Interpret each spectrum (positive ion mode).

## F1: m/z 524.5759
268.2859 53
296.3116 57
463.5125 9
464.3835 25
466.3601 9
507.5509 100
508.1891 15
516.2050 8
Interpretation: Best ion formula, uncertain: C35H74NO+. Elutes at 4808 s.

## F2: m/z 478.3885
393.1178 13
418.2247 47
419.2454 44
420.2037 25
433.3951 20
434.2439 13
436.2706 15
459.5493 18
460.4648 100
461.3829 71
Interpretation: Best ion formula, uncertain: C29H52NO4+. Much of the strong signal is not assigned to this ion. Elutes at 4823 s.

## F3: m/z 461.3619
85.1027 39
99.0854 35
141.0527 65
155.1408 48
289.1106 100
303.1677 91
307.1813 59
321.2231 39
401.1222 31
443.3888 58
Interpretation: Best ion formula, uncertain: C29H49O4+. This scan alone may not settle the call. Much of the strong signal is not assigned to this ion. Elutes at 4824 s.

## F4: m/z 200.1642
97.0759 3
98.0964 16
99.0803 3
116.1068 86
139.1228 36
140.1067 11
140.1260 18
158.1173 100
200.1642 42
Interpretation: C11H22NO2+; most likely C11H21NO2 as [M+H]+. No structure assigned. Confidence 0.74. Elutes at 4835 s.
Peak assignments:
m/z 98.0964 C6H12N+
m/z 116.1068 C6H14NO+ (C5H8O lost)
m/z 140.1067 C8H14NO+ (C3H8O lost)
m/z 158.1173 C8H16NO2+ (C3H6 lost)
m/z 200.1642 precursor

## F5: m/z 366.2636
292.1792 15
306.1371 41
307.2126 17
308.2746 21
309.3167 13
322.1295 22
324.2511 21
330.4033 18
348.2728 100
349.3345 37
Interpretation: Best ion formula, uncertain: C21H36NO4+. This scan alone may not settle the call. Much of the strong signal is not assigned to this ion. Elutes at 4842 s.

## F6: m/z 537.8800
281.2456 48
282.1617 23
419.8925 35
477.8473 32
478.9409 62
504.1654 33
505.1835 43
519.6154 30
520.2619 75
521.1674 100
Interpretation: Likely inorganic or metal-containing ion. This scan alone may not settle the call. Confidence 0.78. Elutes at 4850 s.

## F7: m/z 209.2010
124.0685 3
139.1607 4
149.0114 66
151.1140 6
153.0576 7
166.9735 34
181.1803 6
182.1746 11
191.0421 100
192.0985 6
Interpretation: Ion formula C13H25N2+; adduct and structure open. This scan alone may not settle the call. Much of the strong signal is not assigned to this ion. Elutes at 4857 s.

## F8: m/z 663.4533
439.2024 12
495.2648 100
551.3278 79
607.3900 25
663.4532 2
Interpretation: Likely Tris(2,4-di-tert-butylphenyl)phosphate, CC(C)(C)c1ccc(OP(=O)(Oc2ccc(C(C)(C)C)cc2C(C)(C)C)Oc2ccc(C(C)(C)C)cc2C(C)(C)C)c(C(C)(C)C)c1 (C42H63O4P, [M+H]+). Class: Organic phosphoric acids and derivatives. Confidence 0.80. Elutes at 4864 s.
Peak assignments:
m/z 439.2024 C26H32O4P+
m/z 495.2648 C30H40O4P+
m/z 551.3278 C34H48O4P+
m/z 607.3900 C38H56O4P+ (C4H8 lost)
m/z 663.4532 precursor
Structure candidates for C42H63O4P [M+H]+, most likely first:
Tris(2,4-di-tert-butylphenyl)phosphate, CC(C)(C)c1ccc(OP(=O)(Oc2ccc(C(C)(C)C)cc2C(C)(C)C)Oc2ccc(C(C)(C)C)cc2C(C)(C)C)c(C(C)(C)C)c1 (0.80)
tris(3,5-ditert-butylphenyl) phosphate, CC(C)(C)c1cc(OP(=O)(Oc2cc(C(C)(C)C)cc(C(C)(C)C)c2)Oc2cc(C(C)(C)C)cc(C(C)(C)C)c2)cc(C(C)(C)C)c1 (0.04)
other (0.16)

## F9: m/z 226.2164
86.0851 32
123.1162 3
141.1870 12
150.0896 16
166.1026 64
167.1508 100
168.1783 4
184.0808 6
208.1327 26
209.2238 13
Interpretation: Best ion formula, uncertain: C14H28NO+. This scan alone may not settle the call. Much of the strong signal is not assigned to this ion. Elutes at 4870 s.

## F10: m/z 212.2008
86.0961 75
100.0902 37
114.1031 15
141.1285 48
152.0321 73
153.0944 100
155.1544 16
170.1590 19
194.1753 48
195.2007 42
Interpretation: Best ion formula, uncertain: C13H26NO+. Much of the strong signal is not assigned to this ion. Elutes at 4870 s.

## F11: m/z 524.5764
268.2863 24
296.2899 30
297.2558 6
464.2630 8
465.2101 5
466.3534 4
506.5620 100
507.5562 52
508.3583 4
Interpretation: Best ion formula, uncertain: C35H74NO+. Elutes at 4872 s.

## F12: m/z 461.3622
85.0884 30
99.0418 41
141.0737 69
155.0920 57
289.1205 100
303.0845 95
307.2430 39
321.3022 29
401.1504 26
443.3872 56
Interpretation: Best ion formula, uncertain: C29H49O4+. This scan alone may not settle the call. Much of the strong signal is not assigned to this ion. Elutes at 4889 s.

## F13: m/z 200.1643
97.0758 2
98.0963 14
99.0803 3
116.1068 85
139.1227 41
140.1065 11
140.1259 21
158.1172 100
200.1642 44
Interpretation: C11H22NO2+; most likely C11H21NO2 as [M+H]+. No structure assigned. Confidence 0.74. Elutes at 4899 s.
Peak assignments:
m/z 98.0963 C6H12N+
m/z 116.1068 C6H14NO+ (C5H8O lost)
m/z 140.1065 C8H14NO+ (C3H8O lost)
m/z 158.1172 C8H16NO2+ (C3H6 lost)
m/z 200.1642 precursor

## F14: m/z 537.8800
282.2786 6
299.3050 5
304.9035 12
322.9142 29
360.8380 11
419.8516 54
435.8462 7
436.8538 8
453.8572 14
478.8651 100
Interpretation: Likely inorganic or metal-containing ion. Confidence 0.80. Elutes at 4914 s.

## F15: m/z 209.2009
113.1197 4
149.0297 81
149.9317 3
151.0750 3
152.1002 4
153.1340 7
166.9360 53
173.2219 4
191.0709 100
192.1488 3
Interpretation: Ion formula C13H25N2+; adduct and structure open. This scan alone may not settle the call. Much of the strong signal is not assigned to this ion. Elutes at 4921 s.

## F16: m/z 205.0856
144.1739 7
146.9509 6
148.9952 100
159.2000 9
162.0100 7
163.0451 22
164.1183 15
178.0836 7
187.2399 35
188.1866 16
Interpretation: Best ion formula, uncertain: C12H13O3+. This scan alone may not settle the call. Much of the strong signal is not assigned to this ion. Elutes at 4928 s.

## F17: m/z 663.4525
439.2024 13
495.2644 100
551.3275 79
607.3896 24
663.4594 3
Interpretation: Likely Tris(2,4-di-tert-butylphenyl)phosphate, CC(C)(C)c1ccc(OP(=O)(Oc2ccc(C(C)(C)C)cc2C(C)(C)C)Oc2ccc(C(C)(C)C)cc2C(C)(C)C)c(C(C)(C)C)c1 (C42H63O4P, [M+H]+). Class: Organic phosphoric acids and derivatives. Confidence 0.80. Elutes at 4928 s.
Peak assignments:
m/z 439.2024 C26H32O4P+
m/z 495.2644 C30H40O4P+
m/z 551.3275 C34H48O4P+
m/z 607.3896 C38H56O4P+ (C4H8 lost)
m/z 663.4594 precursor
Structure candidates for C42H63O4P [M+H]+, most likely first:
Tris(2,4-di-tert-butylphenyl)phosphate, CC(C)(C)c1ccc(OP(=O)(Oc2ccc(C(C)(C)C)cc2C(C)(C)C)Oc2ccc(C(C)(C)C)cc2C(C)(C)C)c(C(C)(C)C)c1 (0.80)
tris(3,5-ditert-butylphenyl) phosphate, CC(C)(C)c1cc(OP(=O)(Oc2cc(C(C)(C)C)cc(C(C)(C)C)c2)Oc2cc(C(C)(C)C)cc(C(C)(C)C)c2)cc(C(C)(C)C)c1 (0.04)
other (0.16)

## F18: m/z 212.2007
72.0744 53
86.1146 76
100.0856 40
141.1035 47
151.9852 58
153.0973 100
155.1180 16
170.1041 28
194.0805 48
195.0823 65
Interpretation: Best ion formula, uncertain: C13H26NO+. Much of the strong signal is not assigned to this ion. Elutes at 4935 s.

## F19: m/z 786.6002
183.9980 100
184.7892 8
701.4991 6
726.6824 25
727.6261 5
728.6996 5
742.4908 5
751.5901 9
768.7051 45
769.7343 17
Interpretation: Best ion formula, uncertain: C44H85NO8P+. Much of the strong signal is not assigned to this ion. Elutes at 4961 s.

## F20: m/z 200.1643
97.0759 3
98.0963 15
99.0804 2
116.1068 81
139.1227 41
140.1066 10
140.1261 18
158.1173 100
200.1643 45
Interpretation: C11H22NO2+; most likely C11H21NO2 as [M+H]+. No structure assigned. Confidence 0.74. Elutes at 4964 s.
Peak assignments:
m/z 98.0963 C6H12N+
m/z 116.1068 C6H14NO+ (C5H8O lost)
m/z 140.1066 C8H14NO+ (C3H8O lost)
m/z 158.1173 C8H16NO2+ (C3H6 lost)
m/z 200.1643 precursor

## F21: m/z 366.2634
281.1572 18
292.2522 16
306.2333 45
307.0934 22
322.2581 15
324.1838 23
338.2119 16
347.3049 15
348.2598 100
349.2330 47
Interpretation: Best ion formula, uncertain: C21H36NO4+. Much of the strong signal is not assigned to this ion. Elutes at 4972 s.

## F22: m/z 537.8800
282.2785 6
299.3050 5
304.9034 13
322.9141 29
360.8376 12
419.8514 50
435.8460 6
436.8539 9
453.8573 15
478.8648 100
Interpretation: Likely inorganic or metal-containing ion. Confidence 0.80. Elutes at 4979 s.

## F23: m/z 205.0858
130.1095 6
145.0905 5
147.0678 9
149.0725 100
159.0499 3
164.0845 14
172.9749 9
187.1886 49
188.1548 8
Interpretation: Best ion formula, uncertain: C12H13O3+. This scan alone may not settle the call. Much of the strong signal is not assigned to this ion. Elutes at 4993 s.

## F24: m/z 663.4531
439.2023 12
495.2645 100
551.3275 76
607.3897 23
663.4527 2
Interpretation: Likely Tris(2,4-di-tert-butylphenyl)phosphate, CC(C)(C)c1ccc(OP(=O)(Oc2ccc(C(C)(C)C)cc2C(C)(C)C)Oc2ccc(C(C)(C)C)cc2C(C)(C)C)c(C(C)(C)C)c1 (C42H63O4P, [M+H]+). Class: Organic phosphoric acids and derivatives. Confidence 0.80. Elutes at 4994 s.
Peak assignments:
m/z 439.2023 C26H32O4P+
m/z 495.2645 C30H40O4P+
m/z 551.3275 C34H48O4P+
m/z 607.3897 C38H56O4P+ (C4H8 lost)
m/z 663.4527 precursor
Structure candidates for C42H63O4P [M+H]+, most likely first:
Tris(2,4-di-tert-butylphenyl)phosphate, CC(C)(C)c1ccc(OP(=O)(Oc2ccc(C(C)(C)C)cc2C(C)(C)C)Oc2ccc(C(C)(C)C)cc2C(C)(C)C)c(C(C)(C)C)c1 (0.80)
tris(3,5-ditert-butylphenyl) phosphate, CC(C)(C)c1cc(OP(=O)(Oc2cc(C(C)(C)C)cc(C(C)(C)C)c2)Oc2cc(C(C)(C)C)cc(C(C)(C)C)c2)cc(C(C)(C)C)c1 (0.04)
other (0.16)

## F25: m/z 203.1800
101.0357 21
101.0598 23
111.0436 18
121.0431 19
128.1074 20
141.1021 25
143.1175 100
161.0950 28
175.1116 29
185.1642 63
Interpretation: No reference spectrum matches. No confident formula. Elutes at 4996 s.

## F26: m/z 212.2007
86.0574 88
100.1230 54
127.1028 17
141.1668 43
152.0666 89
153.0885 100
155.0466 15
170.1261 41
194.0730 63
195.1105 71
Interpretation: Best ion formula, uncertain: C13H26NO+. Much of the strong signal is not assigned to this ion. Elutes at 5000 s.

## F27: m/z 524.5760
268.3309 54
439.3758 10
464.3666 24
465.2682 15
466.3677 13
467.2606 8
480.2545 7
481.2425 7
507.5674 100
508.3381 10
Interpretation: Best ion formula, uncertain: C35H74NO+. Elutes at 5001 s.

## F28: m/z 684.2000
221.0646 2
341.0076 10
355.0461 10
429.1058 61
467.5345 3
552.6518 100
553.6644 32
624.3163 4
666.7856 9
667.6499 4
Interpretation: Likely siloxane background ion. This scan alone may not settle the call. Confidence 0.93. Elutes at 5014 s.

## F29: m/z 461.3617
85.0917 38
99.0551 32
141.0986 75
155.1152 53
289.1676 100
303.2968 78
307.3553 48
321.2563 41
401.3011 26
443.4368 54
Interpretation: Best ion formula, uncertain: C29H49O4+. This scan alone may not settle the call. Much of the strong signal is not assigned to this ion. Elutes at 5018 s.

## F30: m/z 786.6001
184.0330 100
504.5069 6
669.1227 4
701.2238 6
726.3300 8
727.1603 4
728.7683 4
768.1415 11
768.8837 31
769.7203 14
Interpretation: Best ion formula, uncertain: C44H85NO8P+. Elutes at 5026 s.

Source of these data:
Source: Homo sapiens
Acquired on: LTQ Orbitrap Velos
Preparation in this study: MPLEx chloroform/methanol extraction of cells; lipid (organic) phase dried and analysed by reversed-phase LC-MS/MS on LTQ Orbitrap Velos, positive mode, HSS T3 column.
Sample metadata: time: 48 h; treatment: mock infection; material: primary human airway epithelial cells; method: lipidomics, positive mode, LC-MS/MS, LTQ Orbitrap Velos; extract: MPLEx chloroform/methanol, lipid phase
Project: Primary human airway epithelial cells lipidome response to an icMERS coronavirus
